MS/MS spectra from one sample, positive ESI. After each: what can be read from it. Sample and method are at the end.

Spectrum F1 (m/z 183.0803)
79.9167 -> 2; 95.0486 -> 2; 105.0329 -> 99 C7H5O+ benzoyl; 123.0441 -> 4; 123.0802 -> 4; 124.9110 -> 2; 137.0591 -> 5; 137.0955 -> 5; 139.0740 -> 3; 141.0542 -> 3; 155.0474 -> 2; 155.0851 -> 5 C12H11+ (CO lost); 157.9415 -> 2; 165.0538 -> 5; 165.0901 -> 6; 183.0793 -> 100 precursor
Assignment: [M+H]+ of C13H10O, probably Benzophenone, O=C(c1ccccc1)c1ccccc1. Class: Benzene and substituted derivatives. RT 0.0 min.
Candidates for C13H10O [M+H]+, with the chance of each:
Benzophenone, O=C(c1ccccc1)c1ccccc1 0.85
not listed 0.15

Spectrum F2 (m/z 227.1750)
51.9086 -> 2; 57.0114 -> 2; 60.0327 -> 2; 74.9824 -> 2; 100.1114 -> 67 C6H14N+; 117.1389 -> 2; 171.0799 -> 2; 199.0738 -> 7; 209.1638 -> 39 C12H21N2O+ (H2O lost); 227.1747 -> 100 precursor
Assignment: [M+H]+ of C12H22N2O2; best candidate, uncertain: 1,8-diazacyclotetradecane-2,7-dione, O=C1CCCCC(=O)NCCCCCCN1. RT 0.2 min.
Candidates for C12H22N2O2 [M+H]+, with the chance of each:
1,8-diazacyclotetradecane-2,7-dione, O=C1CCCCC(=O)NCCCCCCN1 0.63
not listed 0.37

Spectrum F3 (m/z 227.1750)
70.0388 -> 2; 78.9610 -> 2; 83.8789 -> 2; 100.1114 -> 58 C6H14N+; 112.8735 -> 2; 167.0327 -> 3; 185.0582 -> 2; 188.0908 -> 3; 199.0747 -> 7; 199.1105 -> 5; 209.1641 -> 40 C12H21N2O+ (H2O lost); 215.0500 -> 2; 227.1746 -> 100 precursor
Assignment: Likely formula C12H22N2O2 ([M+H]+, ion C12H23N2O2+). This scan alone may not settle the call. RT 0.2 min.

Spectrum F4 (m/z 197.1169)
72.0810 -> 7; 87.0855 -> 7; 95.0847 -> 8 C7H11+; 96.9489 -> 6; 105.0697 -> 7 C8H9+ (C3H8O3 lost); 107.0850 -> 8 C8H11+ (C3H6O3 lost); 135.1162 -> 16 C10H15+ (CH2O3 lost); 137.0589 -> 18 C8H9O2+ (C3H8O lost); 137.0954 -> 12 C9H13O+ (C2H4O2 lost); 139.0743 -> 8 C8H11O2+ (C3H6O lost); 151.0381 -> 12; 151.0744 -> 20 C9H11O2+ (C2H6O lost); 151.1107 -> 11 C10H15O+ (CH2O2 lost); 152.0832 -> 7 C9H12O2+•; 161.0954 -> 7 C11H13O+ (2 H2O lost); 169.0633 -> 10; 179.0691 -> 26; 179.1061 -> 46 C11H15O2+ (H2O lost); 197.1160 -> 100 precursor
Assignment: [M+H]+ of C11H16O3; probably Loliolide, CC1(C)CC(O)CC2(C)OC(=O)C=C12 or a near isomer. RT 0.3 min.
Candidates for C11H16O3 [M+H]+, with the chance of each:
Loliolide, CC1(C)CC(O)CC2(C)OC(=O)C=C12 0.40
not listed 0.60

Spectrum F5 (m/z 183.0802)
61.0467 -> 1; 79.0270 -> 2; 95.0486 -> 3; 105.0330 -> 100 C7H5O+ benzoyl; 109.0648 -> 3; 113.0592 -> 3; 123.0436 -> 2; 123.0799 -> 6; 137.0588 -> 6; 137.0954 -> 6; 137.1312 -> 2; 139.0746 -> 3; 155.0700 -> 2; 155.0851 -> 2; 157.7989 -> 2; 165.0541 -> 4; 165.0907 -> 6; 173.9837 -> 2; 183.0794 -> 100 precursor
Assignment: [M+H]+ of C13H10O, probably Benzophenone, O=C(c1ccccc1)c1ccccc1. Class: Benzene and substituted derivatives. RT 0.3 min.
Candidates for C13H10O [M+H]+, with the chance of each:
Benzophenone, O=C(c1ccccc1)c1ccccc1 0.85
not listed 0.15

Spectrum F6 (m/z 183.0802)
75.0067 -> 2; 83.9349 -> 2; 105.0329 -> 100 C7H5O+ benzoyl; 123.0442 -> 2; 123.0797 -> 5; 127.0389 -> 3; 137.0596 -> 6; 137.0957 -> 3; 155.0474 -> 3; 155.0696 -> 2; 155.0846 -> 3; 165.0542 -> 3; 165.0900 -> 6; 183.0792 -> 92 precursor
Assignment: [M+H]+ of C13H10O, probably Benzophenone, O=C(c1ccccc1)c1ccccc1. RT 0.3 min.
Candidates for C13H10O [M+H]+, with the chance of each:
Benzophenone, O=C(c1ccccc1)c1ccccc1 0.86
not listed 0.14

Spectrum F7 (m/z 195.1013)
104.9215 -> 4; 107.0852 -> 8 C8H11+ (C3H4O3 lost); 121.0641 -> 8 C8H9O+ (C3H6O2 lost); 121.1010 -> 5 C9H13+ (C2H2O3 lost); 131.0858 -> 4 C10H11+ (CH2O2 + H2O lost); 135.0802 -> 17 C9H11O+ (C2H4O2 lost); 135.1162 -> 6; 137.0595 -> 5 C8H9O2+ (C3H6O lost); 139.0743 -> 8 C8H11O2+ (C3H4O lost); 149.0594 -> 11 C9H9O2+ (C2H6O lost); 149.0955 -> 15 C10H13O+ (CH2O2 lost); 149.1317 -> 7; 153.0544 -> 12 C8H9O3+ (C3H6 lost); 153.0904 -> 8 C9H13O2+ (C2H2O lost); 167.0340 -> 4; 167.0693 -> 14 C9H11O3+ (C2H4 lost); 167.1062 -> 4 C10H15O2+ (CO lost); 177.0540 -> 8; 177.0900 -> 21 C11H13O2+ (H2O lost); 177.1264 -> 11; 177.8617 -> 5; 195.1009 -> 100 precursor
Assignment: Likely formula C11H14O3 ([M+H]+, ion C11H15O3+). RT 0.4 min.

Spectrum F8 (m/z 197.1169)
53.9438 -> 7; 57.9463 -> 6; 62.9584 -> 7; 66.8824 -> 6; 75.0791 -> 6 C4H11O+; 109.0646 -> 7 C7H9O+ (C4H8O2 lost); 116.1180 -> 7; 130.9627 -> 7; 133.1011 -> 7 C10H13+ (CH2O2 + H2O lost); 135.1169 -> 18 C10H15+ (CH2O3 lost); 137.0595 -> 15 C8H9O2+ (C3H8O lost); 137.0953 -> 7 C9H13O+ (C2H4O2 lost); 151.0384 -> 8; 151.0749 -> 15 C9H11O2+ (C2H6O lost); 155.0696 -> 19 C8H11O3+ (C3H6 lost); 169.0645 -> 14; 169.0849 -> 7 C9H13O3+ (C2H4 lost); 169.9056 -> 7; 179.0697 -> 16; 179.1066 -> 45 C11H15O2+ (H2O lost); 197.1167 -> 100 precursor
Assignment: Tentative composition C11H17O3+. RT 0.5 min.
Candidates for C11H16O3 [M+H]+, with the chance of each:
Loliolide, CC1(C)CC(O)CC2(C)OC(=O)C=C12 0.15
not listed 0.85

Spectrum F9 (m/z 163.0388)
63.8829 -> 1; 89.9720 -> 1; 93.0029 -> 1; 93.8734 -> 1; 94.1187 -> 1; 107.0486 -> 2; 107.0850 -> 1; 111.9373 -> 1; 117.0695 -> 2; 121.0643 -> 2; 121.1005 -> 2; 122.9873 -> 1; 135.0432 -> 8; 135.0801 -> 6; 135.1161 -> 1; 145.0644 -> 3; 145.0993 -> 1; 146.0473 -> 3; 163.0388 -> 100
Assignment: Tentative composition C9H7O3+. Possibly formed in the source. RT 0.5 min.

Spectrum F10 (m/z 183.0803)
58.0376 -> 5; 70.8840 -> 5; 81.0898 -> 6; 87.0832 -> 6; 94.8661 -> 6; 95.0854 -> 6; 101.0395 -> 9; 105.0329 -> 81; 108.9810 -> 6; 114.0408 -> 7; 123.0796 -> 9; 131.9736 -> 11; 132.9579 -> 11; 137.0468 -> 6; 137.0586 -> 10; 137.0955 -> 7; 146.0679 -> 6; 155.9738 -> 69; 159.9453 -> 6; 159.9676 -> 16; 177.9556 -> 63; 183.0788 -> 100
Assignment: Tentative composition C13H11O+. This scan alone may not settle the call. RT 0.6 min.

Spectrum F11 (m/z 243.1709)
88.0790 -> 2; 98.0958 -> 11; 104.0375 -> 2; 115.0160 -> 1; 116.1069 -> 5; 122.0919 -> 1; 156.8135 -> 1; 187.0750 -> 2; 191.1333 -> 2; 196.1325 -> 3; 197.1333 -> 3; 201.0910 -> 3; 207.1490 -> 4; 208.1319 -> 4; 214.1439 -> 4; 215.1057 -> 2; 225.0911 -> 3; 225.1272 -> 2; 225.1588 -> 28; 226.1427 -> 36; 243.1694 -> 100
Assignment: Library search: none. Formula: undetermined. Precursor loses 2 H2O to 207.1490. Small ions: 98.0958 C6H12N+. RT 0.7 min.

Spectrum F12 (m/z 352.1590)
104.1064 -> 32 C5H14NO+; 132.1013 -> 11 C6H14NO2+; 334.1466 -> 1; 352.1587 -> 100 precursor
Assignment: Tentative composition C14H26NO9+. RT 0.9 min.

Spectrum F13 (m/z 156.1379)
58.0627 -> 3; 58.0656 -> 13 C3H8N+ (C6H10O lost); 83.0485 -> 3 C5H7O+ (C4H11N lost); 84.0798 -> 1 C5H10N+ tetrahydropyridinium (piperidine type); 96.0802 -> 1 C6H10N+ (C3H8O lost); 98.0961 -> 1 C6H12N+ (C3H6O lost); 110.0595 -> 1; 110.0710 -> 1; 122.1016 -> 1; 124.1090 -> 1; 132.9575 -> 1; 132.9778 -> 3; 138.0546 -> 1; 139.1111 -> 1 C9H15O+ (NH3 lost); 142.0861 -> 1; 150.9679 -> 1; 156.1376 -> 100 precursor
Assignment: [M+H]+ of C9H17NO, probably Triacetonamine, CC1(C)CC(=O)CC(C)(C)N1. RT 0.9 min.
Candidates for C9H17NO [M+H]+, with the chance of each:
Triacetonamine, CC1(C)CC(=O)CC(C)(C)N1 0.75
3-amino-3,5,5-trimethylcyclohexan-1-one, CC1(C)CC(=O)CC(C)(N)C1 0.07
6-amino-2,6-dimethylhept-2-en-4-one, CC(C)=CC(=O)CC(C)(C)N 0.04
not listed 0.14

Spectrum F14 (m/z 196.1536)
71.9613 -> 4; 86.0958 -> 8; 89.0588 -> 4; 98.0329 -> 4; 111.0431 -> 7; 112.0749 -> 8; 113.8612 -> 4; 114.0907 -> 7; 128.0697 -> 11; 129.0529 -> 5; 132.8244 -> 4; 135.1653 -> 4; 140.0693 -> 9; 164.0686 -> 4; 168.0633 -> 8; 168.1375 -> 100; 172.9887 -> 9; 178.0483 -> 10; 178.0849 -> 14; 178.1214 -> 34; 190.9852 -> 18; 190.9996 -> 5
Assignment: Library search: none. Formula: undetermined. RT 1.0 min.

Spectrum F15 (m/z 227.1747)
70.0650 -> 4 C4H8N+; 78.0134 -> 1; 83.0849 -> 2; 98.0958 -> 5 C6H12N+; 99.0990 -> 6; 100.1114 -> 73 C6H14N+; 117.1377 -> 3; 128.0700 -> 3; 138.0657 -> 2; 167.0807 -> 2; 186.1310 -> 1; 209.0947 -> 2; 209.1647 -> 45 C12H21N2O+ (H2O lost); 210.1111 -> 12; 227.1772 -> 100
Assignment: [M+H]+ of C12H22N2O2; best candidate, uncertain: 1,8-diazacyclotetradecane-2,7-dione, O=C1CCCCC(=O)NCCCCCCN1. RT 1.1 min.
Candidates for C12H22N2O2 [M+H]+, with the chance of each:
1,8-diazacyclotetradecane-2,7-dione, O=C1CCCCC(=O)NCCCCCCN1 0.62
not listed 0.38

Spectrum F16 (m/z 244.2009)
100.1115 -> 19 C6H14N+; 114.0905 -> 1; 117.1382 -> 2 C6H17N2+; 128.0702 -> 2 C6H10NO2+; 131.1168 -> 1 C6H15N2O+; 144.1009 -> 1; 208.1519 -> 1; 209.1641 -> 15 C12H21N2O+ (H2O + NH3 lost); 226.1622 -> 4; 226.1911 -> 1; 227.1460 -> 2; 227.1745 -> 24 C12H23N2O2+ (NH3 lost); 244.2009 -> 100 precursor
Assignment: [M+H]+ of C12H25N3O2; best candidate, uncertain: N'-(6-aminohexyl)hexanediamide, NCCCCCCNC(=O)CCCCC(N)=O. RT 1.4 min.
Candidates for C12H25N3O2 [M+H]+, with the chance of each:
N'-(6-aminohexyl)hexanediamide, NCCCCCCNC(=O)CCCCC(N)=O 0.51
not listed 0.49

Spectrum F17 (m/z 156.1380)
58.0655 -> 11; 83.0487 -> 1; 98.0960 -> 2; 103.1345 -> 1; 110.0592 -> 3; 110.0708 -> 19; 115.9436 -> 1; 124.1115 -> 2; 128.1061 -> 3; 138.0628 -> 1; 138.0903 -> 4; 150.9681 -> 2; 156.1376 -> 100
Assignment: [M+H]+ of C9H17NO; best candidate, uncertain: Triacetonamine, CC1(C)CC(=O)CC(C)(C)N1. RT 1.4 min.

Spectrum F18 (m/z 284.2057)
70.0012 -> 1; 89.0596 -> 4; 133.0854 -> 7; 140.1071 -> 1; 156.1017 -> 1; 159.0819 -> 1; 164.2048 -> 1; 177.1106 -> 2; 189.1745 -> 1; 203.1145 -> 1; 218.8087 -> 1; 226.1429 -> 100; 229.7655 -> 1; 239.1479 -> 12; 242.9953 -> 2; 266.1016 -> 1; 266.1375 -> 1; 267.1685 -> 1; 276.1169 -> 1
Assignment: Composition C12H30NO6+; not identified further. This scan alone may not settle the call. RT 1.6 min.

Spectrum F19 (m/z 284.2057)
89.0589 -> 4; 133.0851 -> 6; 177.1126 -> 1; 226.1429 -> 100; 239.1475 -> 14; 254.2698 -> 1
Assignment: Tentative composition C12H30NO6+. RT 1.7 min.

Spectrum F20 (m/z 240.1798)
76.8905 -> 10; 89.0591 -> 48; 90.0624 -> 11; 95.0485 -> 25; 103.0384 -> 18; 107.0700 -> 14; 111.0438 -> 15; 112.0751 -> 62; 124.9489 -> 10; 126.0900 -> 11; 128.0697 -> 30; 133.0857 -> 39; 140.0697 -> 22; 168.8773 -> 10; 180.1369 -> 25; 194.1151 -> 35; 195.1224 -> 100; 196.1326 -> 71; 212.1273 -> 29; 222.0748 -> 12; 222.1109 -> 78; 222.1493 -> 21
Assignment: Composition C10H26NO5+; not identified further. This scan alone may not settle the call. RT 1.7 min.

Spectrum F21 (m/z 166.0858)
103.0538 -> 1; 107.0484 -> 2; 120.0802 -> 100 C8H10N+ phenylalanine immonium; 131.0483 -> 4 C9H7O+ (H2O + NH3 lost); 142.9663 -> 4; 148.1114 -> 43; 149.0591 -> 2; 166.0856 -> 29 precursor
Assignment: [M+H]+ of C9H11NO2, probably Phenylalanine, NC(Cc1ccccc1)C(=O)O. RT 1.7 min.
Candidates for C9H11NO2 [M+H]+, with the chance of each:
Phenylalanine, NC(Cc1ccccc1)C(=O)O 0.82
not listed 0.18

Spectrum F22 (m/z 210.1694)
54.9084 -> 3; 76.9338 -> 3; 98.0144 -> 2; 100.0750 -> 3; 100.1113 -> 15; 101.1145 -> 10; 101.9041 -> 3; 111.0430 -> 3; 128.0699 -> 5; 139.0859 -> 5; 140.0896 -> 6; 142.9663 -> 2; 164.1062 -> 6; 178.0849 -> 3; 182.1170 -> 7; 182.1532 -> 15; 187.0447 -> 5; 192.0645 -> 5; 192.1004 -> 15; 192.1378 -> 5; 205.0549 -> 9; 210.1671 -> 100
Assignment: Tentative composition C9H24NO4+. Another ion of the same compound would help confirm this. RT 1.8 min.

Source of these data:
Source given for the study: environmental samples
MS platform: LTQ Orbitrap Elite
Material: sea spray aerosol on filter
Study: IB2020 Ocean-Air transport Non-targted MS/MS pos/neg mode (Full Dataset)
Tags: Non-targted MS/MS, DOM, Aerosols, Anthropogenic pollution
